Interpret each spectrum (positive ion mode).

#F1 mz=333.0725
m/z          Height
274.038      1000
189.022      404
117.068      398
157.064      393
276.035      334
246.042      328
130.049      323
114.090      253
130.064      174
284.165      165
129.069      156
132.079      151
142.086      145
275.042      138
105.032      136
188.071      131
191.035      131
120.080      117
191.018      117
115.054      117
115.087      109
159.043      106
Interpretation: Tentative formulas, best first: C12H17N2O7S+ (90% of fragment height). Small ions: 115.087 C5H11N2O+. tR 337 s.

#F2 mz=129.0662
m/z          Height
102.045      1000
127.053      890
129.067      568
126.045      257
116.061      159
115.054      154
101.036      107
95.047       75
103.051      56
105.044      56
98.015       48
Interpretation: Tentative formulas, best first: C8H10Na+ (73% of fragment height). tR 445 s.

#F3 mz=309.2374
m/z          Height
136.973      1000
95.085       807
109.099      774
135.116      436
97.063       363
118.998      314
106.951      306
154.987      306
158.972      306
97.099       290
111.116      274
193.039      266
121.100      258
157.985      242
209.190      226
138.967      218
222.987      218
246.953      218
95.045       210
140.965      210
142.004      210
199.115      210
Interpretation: Small ions: 111.116 C8H15+, 97.099 C7H13+. tR 629 s.

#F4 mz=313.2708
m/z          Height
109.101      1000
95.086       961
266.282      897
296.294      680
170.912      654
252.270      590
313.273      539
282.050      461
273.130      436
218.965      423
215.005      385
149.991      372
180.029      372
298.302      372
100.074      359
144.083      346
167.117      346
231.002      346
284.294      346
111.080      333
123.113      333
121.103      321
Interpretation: Ion formula probably C19H37O3+. Much of the strong signal is not assigned to this ion. tR 627 s.

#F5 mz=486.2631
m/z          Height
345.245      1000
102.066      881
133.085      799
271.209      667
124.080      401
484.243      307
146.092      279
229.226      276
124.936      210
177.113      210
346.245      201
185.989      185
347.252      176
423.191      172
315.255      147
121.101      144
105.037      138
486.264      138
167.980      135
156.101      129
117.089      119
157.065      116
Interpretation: Losses from the precursor: C2H8NO4P to 345.245. Small ions: 121.101 C9H13+. tR 585 s.

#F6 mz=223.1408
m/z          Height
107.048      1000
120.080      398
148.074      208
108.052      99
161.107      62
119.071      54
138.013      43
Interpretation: Tentative formulas, best first: C12H19N2O2+ (81% of fragment height). tR 103 s.

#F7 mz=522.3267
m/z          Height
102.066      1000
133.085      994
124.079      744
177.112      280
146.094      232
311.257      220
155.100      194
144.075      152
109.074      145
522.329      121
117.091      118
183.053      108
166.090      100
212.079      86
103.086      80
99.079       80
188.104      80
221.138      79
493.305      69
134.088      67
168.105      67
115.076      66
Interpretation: Small ions: 115.076 C6H11O2+, 103.086 C4H11N2O+. tR 544 s.

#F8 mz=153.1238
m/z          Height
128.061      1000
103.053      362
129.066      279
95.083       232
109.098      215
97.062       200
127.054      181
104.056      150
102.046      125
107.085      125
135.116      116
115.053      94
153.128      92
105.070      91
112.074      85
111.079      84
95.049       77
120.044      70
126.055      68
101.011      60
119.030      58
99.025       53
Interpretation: Ion formula C10H17O+; adduct and structure open. Much of the strong signal is not assigned to this ion. tR 463 s.

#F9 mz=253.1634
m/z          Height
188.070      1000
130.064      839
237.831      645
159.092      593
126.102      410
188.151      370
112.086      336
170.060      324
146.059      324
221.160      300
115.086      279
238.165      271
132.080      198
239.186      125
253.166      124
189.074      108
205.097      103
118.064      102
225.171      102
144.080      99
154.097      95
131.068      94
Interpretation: Losses from the precursor: CO to 225.171. Small ions: 115.086 C5H11N2O+. tR 283 s.

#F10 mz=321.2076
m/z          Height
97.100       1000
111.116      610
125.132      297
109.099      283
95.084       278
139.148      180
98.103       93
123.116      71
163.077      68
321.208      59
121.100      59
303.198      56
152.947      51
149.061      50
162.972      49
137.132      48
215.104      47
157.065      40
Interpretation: Tentative formulas, best first: C16H33O4S+ (78% of fragment height). Top candidate: [M+H]+ of C16H32O4S. If C16H33O4S+: assigned ions: 303.198 C16H31O3S+, 163.077 C7H15O2S+, 149.061 C6H13O2S+, 139.148 C10H19+, 137.132 C10H17+, 125.132 C9H17+, 123.116 C9H15+, 121.100 C9H13+, 111.116 C8H15+, 109.099 C8H13+, 97.100 C7H13+, 95.084 C7H11+. tR 560 s.

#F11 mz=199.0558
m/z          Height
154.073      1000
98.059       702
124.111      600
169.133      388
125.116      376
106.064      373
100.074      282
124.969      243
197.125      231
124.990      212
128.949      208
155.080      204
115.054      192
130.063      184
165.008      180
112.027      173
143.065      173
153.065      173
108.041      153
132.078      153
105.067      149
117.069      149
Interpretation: No confident match or formula. tR 142 s.

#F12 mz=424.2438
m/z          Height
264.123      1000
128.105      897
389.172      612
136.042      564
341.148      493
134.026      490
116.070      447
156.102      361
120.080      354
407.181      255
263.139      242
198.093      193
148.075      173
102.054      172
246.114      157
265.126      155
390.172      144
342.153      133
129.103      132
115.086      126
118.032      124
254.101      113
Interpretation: Small ions: 129.103 C6H13N2O+, 116.070 C5H10NO2+, 115.086 C5H11N2O+, 102.054 C4H8NO2+. tR 247 s.

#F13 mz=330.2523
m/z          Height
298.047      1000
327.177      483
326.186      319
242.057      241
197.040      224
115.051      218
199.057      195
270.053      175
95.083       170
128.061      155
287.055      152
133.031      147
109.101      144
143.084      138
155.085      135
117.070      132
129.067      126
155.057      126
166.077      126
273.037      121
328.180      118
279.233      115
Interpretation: Small ions: 109.101 C8H13+. tR 498 s.

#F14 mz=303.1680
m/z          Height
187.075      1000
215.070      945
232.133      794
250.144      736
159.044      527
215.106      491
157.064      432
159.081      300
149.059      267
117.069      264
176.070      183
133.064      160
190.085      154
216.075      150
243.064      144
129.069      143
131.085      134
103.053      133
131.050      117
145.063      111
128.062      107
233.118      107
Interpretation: Tentative formulas, best first: C17H23N2O3+ (97% of fragment height). tR 343 s.

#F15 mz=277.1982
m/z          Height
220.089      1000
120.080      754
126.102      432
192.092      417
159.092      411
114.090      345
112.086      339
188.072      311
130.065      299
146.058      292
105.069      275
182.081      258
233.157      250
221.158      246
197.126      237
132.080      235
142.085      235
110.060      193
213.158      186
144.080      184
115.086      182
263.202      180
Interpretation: Small ions: 115.086 C5H11N2O+. tR 263 s.

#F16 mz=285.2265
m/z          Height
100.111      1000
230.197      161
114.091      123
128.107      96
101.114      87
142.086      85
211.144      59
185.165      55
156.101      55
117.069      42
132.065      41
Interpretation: Tentative formulas, best first: C14H29N4O2+ (81% of fragment height). Small ions: 100.111 C6H14N+. tR 265 s.

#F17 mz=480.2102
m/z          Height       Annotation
437.171      1000         C20H31NaO7P+ (C2H5N lost)
480.213      288          C22H36NNaO7P+ precursor
419.163      208
438.176      182
317.214      142
195.003      118
120.967      88           C2H2O4P+
439.177      87
117.069      84           C9H9+
145.996      76           C2H6NNaO3P+
133.086      76           C6H13O3+
435.127      76
102.065      74
339.193      54
349.179      53
287.203      52
155.097      50
357.202      48
176.993      45
177.109      44           C8H17O4+
124.080      41
420.166      41
Interpretation: Ion formula probably C22H36NNaO7P+. Another ion of the same compound would help confirm this. tR 524 s.

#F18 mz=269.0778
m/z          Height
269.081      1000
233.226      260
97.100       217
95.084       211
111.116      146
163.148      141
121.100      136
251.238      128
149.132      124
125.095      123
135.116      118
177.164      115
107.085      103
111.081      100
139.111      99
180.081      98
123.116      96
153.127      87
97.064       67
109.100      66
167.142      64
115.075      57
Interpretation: Ion formula probably C16H13O4+. This scan alone may not settle the call. tR 631 s.

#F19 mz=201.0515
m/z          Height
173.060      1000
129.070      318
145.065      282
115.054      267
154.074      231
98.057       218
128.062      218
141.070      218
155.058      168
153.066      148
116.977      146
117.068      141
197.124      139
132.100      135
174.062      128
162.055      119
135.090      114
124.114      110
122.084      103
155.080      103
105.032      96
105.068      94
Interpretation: No confident match or formula. tR 336 s.

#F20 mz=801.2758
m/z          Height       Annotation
412.136      1000
133.085      410          C6H13O3+
413.141      260
102.067      164
177.112      141          C8H17O4+
355.271      130
124.079      116
188.103      79           C10H15NNaO+
146.093      68           C8H13NNa+
155.099      51
144.076      51           C8H11NNa+
158.092      43           C9H13NNa+
Interpretation: C40H46N2NaO14+; most likely C20H23NO7 as [2M+Na]+. No structure assigned. Another ion of the same compound would help confirm this. tR 450 s.

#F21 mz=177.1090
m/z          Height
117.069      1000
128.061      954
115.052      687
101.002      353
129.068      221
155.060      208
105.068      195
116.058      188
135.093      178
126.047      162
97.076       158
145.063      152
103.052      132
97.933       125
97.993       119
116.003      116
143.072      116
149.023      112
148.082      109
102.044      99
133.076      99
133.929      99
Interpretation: Ion formula probably C8H17O4+. May be an in-source fragment. Much of the strong signal is not assigned to this ion. tR 488 s.

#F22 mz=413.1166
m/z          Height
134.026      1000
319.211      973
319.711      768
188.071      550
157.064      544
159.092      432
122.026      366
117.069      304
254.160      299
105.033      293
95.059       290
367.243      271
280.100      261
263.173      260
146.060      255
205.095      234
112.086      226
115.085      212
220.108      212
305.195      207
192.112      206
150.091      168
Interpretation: Small ions: 115.085 C5H11N2O+. tR 349 s.

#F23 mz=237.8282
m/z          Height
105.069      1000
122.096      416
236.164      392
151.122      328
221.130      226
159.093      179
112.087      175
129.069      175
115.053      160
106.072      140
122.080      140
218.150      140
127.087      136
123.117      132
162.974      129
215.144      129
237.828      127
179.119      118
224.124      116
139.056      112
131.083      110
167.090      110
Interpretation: No annotation. tR 320 s.

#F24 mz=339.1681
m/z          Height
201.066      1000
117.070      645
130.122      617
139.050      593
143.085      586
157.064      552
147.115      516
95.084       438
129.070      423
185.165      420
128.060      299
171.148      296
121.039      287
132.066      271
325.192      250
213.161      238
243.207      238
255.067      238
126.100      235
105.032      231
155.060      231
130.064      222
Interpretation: Tentative formulas, best first: C20H23N2O3+ (84% of fragment height). Top candidate: [M+H]+ of C20H22N2O3. If C20H23N2O3+: main product ions: 201.066 C11H9N2O2+, 157.064 C11H9O+, 155.060 C10H7N2+, 147.115 C11H15+, 143.085 C11H11+, 139.050 C6H7N2O2+, 132.066 C5H10NO3+, 130.122 C7H16NO+, 130.064 C9H8N+, 129.070 C10H9+, 121.039 C6H5N2O+, 117.070 C9H9+, 105.032 C7H5O+, 95.084 C7H11+. tR 381 s.

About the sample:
Species: Photorhabdus or Xenorhabdus
Mass spectrometer: impact
Preparation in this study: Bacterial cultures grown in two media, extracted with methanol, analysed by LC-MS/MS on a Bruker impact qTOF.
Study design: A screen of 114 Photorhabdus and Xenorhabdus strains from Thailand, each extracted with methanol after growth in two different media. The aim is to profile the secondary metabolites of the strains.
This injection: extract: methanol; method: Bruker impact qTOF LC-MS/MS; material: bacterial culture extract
Title: PhotoXeno Thai screen
